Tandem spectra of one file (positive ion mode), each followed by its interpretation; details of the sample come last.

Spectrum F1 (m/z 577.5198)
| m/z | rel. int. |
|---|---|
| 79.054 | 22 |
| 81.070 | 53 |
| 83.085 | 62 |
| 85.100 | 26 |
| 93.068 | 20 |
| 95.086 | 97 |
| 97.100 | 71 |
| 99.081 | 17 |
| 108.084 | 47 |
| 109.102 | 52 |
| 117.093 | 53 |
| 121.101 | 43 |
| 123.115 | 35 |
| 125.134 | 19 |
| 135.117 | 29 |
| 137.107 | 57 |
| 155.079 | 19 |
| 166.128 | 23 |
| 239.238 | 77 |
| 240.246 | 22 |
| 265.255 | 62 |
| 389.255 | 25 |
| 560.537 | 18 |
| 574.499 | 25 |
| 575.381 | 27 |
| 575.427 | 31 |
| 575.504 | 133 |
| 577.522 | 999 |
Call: The ion is C37H69O4+. It comes off at 554 s.

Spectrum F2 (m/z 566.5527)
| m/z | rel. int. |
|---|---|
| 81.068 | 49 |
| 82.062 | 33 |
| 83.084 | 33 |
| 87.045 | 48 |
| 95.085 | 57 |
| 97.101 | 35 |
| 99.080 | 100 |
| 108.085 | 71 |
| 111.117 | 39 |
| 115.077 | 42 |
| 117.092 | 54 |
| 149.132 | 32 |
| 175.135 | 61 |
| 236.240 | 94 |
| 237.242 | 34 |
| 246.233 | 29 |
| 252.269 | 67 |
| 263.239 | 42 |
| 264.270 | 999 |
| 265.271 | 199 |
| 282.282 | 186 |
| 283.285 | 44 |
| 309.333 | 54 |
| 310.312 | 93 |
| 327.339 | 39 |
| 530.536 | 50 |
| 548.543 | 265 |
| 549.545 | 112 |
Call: Likely formula C36H71NO3 ([M+H]+, ion C36H72NO3+). This scan alone may not settle the call. Estimated probability 0.93. It comes off at 546 s.
Annotated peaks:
- m/z 95.085 C7H11+
- m/z 99.080 C6H11O+
- m/z 117.092 C6H13O2+
- m/z 252.269 C17H34N+
- m/z 264.270 C18H34N+
- m/z 310.312 C20H40NO+
- m/z 548.543 C36H70NO2+ loss of H2O

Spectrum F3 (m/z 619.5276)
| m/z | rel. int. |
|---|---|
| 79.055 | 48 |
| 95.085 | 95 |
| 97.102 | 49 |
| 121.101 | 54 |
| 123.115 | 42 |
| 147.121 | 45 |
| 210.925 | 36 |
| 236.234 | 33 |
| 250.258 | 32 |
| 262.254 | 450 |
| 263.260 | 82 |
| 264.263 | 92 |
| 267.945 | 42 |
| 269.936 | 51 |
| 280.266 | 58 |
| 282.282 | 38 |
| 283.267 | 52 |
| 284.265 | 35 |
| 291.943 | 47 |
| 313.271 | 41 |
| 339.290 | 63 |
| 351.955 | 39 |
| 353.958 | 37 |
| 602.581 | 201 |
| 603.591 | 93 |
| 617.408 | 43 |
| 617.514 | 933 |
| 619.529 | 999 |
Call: Fragments with one fitting formula: 121.101 C9H13+, 95.085 C7H11+. No formula scored well. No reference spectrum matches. It comes off at 549 s.

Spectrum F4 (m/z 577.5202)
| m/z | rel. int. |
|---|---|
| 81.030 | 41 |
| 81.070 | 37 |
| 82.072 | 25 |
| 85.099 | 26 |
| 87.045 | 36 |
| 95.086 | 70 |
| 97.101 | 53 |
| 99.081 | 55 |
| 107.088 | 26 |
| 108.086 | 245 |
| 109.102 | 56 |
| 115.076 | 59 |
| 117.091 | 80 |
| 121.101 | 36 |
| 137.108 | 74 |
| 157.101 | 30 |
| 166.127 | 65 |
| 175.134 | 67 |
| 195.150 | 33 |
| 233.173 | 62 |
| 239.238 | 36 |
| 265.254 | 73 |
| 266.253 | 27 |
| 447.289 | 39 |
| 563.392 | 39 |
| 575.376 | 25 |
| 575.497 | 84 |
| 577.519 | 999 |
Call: The ion is C37H69O4+. This scan alone may not settle the call. It comes off at 546 s.

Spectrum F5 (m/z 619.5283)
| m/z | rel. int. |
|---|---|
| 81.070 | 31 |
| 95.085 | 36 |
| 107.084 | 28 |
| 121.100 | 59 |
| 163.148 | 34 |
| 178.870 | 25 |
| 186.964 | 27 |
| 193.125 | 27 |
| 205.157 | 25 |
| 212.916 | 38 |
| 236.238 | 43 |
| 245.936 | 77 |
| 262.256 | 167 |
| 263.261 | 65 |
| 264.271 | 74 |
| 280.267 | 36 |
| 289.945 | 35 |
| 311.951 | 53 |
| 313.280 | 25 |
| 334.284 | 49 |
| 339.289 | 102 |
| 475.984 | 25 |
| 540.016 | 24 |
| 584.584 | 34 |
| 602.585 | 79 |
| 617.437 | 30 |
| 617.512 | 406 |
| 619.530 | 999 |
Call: Fragments with one fitting formula: 163.148 C12H19+, 81.070 C6H9+. No formula scored well. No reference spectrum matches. It comes off at 554 s.

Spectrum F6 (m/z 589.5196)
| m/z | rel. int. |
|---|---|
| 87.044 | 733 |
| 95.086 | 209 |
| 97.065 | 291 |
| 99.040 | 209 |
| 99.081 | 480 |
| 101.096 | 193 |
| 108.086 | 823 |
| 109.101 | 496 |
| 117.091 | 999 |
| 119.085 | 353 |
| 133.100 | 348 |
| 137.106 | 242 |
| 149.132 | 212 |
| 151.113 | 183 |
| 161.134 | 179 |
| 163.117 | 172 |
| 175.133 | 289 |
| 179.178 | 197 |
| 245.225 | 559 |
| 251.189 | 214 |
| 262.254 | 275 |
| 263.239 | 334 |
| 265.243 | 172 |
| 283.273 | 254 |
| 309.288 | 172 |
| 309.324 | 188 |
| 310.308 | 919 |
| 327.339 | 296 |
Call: Best ion formula, uncertain: C38H69O4+. It comes off at 556 s.

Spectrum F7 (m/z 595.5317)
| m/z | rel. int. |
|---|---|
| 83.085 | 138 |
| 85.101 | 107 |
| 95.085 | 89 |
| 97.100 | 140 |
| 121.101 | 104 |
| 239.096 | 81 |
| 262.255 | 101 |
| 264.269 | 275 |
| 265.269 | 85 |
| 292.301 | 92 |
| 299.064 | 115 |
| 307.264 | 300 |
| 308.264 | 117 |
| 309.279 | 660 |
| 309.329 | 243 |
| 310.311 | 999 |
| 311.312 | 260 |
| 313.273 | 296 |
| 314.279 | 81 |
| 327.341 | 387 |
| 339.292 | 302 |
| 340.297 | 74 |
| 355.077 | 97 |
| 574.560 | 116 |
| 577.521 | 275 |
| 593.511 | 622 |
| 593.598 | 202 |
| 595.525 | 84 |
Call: Best ion formula, uncertain: C37H71O5+. It comes off at 551 s.

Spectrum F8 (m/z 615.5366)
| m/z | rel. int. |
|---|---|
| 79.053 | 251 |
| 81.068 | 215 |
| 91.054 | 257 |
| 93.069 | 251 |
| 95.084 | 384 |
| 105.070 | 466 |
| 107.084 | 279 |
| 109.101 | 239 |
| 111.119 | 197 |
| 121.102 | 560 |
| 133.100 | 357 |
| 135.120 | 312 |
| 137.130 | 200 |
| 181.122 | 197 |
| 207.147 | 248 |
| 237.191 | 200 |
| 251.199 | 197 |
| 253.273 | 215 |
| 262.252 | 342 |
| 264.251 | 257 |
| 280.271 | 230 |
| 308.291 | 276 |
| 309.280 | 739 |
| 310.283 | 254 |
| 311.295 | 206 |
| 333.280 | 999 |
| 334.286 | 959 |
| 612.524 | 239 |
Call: The ion is C40H71O4+. It comes off at 554 s.

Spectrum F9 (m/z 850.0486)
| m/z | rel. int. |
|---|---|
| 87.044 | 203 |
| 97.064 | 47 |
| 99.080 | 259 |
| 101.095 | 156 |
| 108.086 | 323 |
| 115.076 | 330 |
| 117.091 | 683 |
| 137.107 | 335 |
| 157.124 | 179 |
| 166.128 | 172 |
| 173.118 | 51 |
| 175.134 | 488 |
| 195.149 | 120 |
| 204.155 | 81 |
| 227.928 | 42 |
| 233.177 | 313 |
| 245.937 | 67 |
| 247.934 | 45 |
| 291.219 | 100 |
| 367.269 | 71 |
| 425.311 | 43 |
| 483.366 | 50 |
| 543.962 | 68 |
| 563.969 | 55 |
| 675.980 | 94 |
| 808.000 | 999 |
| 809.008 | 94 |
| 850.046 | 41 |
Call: Neutral losses: C3H6 to 808.000. Fragments with one fitting formula: 173.118 C9H17O3+, 117.091 C6H13O2+, 115.076 C6H11O2+, 87.044 C4H7O2+. No formula scored well. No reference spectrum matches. It comes off at 547 s.

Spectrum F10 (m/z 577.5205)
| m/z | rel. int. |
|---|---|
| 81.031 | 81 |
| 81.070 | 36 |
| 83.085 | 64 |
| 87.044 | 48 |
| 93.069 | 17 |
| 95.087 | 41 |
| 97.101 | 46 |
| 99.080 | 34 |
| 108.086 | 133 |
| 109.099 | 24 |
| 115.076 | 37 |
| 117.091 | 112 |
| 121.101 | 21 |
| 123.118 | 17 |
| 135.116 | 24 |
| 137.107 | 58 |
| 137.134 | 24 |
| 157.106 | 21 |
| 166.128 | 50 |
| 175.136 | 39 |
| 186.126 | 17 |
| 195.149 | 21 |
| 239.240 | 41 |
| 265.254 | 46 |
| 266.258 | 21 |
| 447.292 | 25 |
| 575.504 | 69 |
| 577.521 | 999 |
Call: The ion is C37H69O4+. This scan alone may not settle the call. It comes off at 548 s.

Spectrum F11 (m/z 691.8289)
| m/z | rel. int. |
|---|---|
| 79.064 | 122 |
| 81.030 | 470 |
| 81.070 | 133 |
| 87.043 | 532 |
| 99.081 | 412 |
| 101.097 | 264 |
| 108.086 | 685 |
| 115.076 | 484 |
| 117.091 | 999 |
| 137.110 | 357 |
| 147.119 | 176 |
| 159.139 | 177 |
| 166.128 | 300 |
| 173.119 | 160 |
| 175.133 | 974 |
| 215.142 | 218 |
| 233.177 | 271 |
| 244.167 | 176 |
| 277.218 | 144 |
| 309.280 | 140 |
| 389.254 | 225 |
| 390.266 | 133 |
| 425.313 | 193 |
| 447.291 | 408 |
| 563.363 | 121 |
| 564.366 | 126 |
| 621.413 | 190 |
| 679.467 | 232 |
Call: Fragments with one fitting formula: 117.091 C6H13O2+, 115.076 C6H11O2+, 101.097 C6H13O+, 99.081 C6H11O+, 81.070 C6H9+. No formula scored well. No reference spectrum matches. It comes off at 552 s.

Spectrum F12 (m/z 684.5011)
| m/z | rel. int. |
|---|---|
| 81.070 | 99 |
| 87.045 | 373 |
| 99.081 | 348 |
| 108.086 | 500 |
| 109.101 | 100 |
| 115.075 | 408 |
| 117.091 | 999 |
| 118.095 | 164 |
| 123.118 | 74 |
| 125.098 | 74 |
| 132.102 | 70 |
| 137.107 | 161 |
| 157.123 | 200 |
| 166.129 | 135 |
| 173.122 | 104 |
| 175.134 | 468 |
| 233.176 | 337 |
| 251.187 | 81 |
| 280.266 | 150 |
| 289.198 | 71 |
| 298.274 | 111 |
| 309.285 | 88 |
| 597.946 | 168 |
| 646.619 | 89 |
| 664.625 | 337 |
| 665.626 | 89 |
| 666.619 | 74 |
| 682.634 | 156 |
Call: Fragments with one fitting formula: 157.123 C9H17O2+, 132.102 C6H14NO2+, 109.101 C8H13+, 99.081 C6H11O+, 87.045 C4H7O2+, 81.070 C6H9+. No formula scored well. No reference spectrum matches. It comes off at 550 s.

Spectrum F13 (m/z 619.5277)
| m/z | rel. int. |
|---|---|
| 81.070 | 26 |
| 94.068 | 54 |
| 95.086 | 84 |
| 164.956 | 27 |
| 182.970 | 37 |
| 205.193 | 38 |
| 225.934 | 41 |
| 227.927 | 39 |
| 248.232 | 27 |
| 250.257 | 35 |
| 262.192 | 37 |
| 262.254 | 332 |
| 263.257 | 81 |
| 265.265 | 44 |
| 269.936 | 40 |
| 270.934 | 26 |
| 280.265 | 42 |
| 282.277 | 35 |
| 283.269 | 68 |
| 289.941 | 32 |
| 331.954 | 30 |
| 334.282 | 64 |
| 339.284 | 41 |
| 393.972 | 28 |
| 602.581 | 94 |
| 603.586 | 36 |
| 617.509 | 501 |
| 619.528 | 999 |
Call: Fragments with one fitting formula: 95.086 C7H11+, 81.070 C6H9+. Formula candidates: C34H71N2O7+ (37% of fragment height). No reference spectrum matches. It comes off at 552 s.

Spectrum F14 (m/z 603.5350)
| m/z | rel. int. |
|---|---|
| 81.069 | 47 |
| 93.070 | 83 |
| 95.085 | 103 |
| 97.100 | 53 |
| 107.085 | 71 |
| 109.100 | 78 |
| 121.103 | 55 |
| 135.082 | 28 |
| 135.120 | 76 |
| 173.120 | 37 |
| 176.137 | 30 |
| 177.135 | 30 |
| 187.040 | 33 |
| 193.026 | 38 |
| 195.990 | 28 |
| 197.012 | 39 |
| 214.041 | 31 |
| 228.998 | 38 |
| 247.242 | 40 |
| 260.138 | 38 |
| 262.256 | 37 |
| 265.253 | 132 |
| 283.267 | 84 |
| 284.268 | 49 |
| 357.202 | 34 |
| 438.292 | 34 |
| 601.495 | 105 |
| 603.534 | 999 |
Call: Best ion formula, uncertain: C39H71O4+. It comes off at 554 s.

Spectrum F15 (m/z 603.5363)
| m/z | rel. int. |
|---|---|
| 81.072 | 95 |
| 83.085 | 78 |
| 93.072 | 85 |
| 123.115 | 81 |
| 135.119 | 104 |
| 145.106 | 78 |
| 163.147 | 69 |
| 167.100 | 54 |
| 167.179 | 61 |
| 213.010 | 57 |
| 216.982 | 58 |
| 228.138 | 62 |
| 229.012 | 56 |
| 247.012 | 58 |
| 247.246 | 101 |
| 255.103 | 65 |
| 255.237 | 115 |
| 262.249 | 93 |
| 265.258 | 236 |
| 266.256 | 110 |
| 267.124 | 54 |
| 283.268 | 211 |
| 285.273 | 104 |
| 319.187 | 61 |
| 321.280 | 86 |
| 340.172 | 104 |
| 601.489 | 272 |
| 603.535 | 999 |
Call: Best ion formula, uncertain: C39H71O4+. Some main peaks are unassigned, so the spectrum may be mixed. It comes off at 551 s.

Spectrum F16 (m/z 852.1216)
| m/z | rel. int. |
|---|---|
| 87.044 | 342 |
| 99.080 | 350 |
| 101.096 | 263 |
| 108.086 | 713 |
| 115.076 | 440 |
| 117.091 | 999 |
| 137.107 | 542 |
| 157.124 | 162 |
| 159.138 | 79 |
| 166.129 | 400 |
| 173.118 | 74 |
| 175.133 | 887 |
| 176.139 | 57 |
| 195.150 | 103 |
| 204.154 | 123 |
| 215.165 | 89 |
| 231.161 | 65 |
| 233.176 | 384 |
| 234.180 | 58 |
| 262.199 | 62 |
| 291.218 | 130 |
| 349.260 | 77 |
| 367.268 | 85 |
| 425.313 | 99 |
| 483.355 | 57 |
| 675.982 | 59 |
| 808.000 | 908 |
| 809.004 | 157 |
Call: Fragments with one fitting formula: 173.118 C9H17O3+, 137.107 C8H13N2+, 115.076 C6H11O2+, 101.096 C6H13O+, 87.044 C4H7O2+. No formula scored well. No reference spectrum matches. It comes off at 549 s.

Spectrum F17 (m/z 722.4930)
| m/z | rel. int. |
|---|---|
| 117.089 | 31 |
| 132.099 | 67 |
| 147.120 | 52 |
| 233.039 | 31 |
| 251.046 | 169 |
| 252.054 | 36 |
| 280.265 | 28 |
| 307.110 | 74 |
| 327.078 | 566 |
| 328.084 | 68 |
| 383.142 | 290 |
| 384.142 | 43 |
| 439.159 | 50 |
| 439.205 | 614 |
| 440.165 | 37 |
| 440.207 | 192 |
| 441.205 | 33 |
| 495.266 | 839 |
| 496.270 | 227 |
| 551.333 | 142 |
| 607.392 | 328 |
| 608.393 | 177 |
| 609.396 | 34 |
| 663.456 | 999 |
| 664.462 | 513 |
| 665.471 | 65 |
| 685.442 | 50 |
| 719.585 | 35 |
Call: Best ion formula, uncertain: C44H69NO5P+. Estimated probability 0.58. It comes off at 545 s.
Annotated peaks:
- m/z 251.046 C12H12O4P+
- m/z 307.110 C16H20O4P+
- m/z 327.078 C18H16O4P+
- m/z 439.205 C26H32O4P+
- m/z 495.266 C30H40O4P+
- m/z 607.392 C38H56O4P+
- m/z 663.456 C42H64O4P+ loss of C2H5NO
- m/z 664.462 C42H65O4P+•
- m/z 665.471 C42H66O4P+ loss of C2H3NO

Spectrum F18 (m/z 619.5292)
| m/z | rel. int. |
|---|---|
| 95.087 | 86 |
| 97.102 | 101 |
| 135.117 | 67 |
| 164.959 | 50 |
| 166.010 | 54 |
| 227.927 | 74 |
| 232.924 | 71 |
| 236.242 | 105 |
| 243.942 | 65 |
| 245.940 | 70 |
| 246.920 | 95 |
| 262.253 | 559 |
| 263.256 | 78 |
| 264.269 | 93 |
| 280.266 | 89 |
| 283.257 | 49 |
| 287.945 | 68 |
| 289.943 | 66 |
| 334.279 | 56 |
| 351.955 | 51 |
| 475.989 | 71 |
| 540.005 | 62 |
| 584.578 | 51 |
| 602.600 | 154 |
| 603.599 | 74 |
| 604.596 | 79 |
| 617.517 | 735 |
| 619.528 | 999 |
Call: Fragments with one fitting formula: 135.117 C10H15+, 97.102 C7H13+. No formula scored well. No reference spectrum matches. It comes off at 550 s.

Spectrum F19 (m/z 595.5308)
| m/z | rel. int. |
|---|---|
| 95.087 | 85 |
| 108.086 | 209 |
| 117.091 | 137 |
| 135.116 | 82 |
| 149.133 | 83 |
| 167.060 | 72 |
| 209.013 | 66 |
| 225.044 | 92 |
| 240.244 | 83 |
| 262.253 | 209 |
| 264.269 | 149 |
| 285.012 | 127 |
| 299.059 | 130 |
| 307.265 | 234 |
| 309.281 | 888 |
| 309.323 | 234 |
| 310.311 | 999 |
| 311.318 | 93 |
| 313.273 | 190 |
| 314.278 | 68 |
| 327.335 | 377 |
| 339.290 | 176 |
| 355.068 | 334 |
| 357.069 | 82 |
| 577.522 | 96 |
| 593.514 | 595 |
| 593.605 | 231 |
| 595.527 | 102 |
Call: Best ion formula, uncertain: C37H71O5+. Some main peaks are unassigned, so the spectrum may be mixed. It comes off at 553 s.

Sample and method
Organism or sample type: Homo sapiens
MS platform: maXis
Preparation in this study: Stool extracted with ethanol/methanol, injected in 50% MeOH, C18 reversed-phase UHPLC, Bruker maXis Impact, positive-mode LC-MS/MS.
Recent antibiotic use: <6 months
Material: stool
Extract: ethanol extraction
Title: CMI - UVA Fecal Metabolomics 10.11.2018
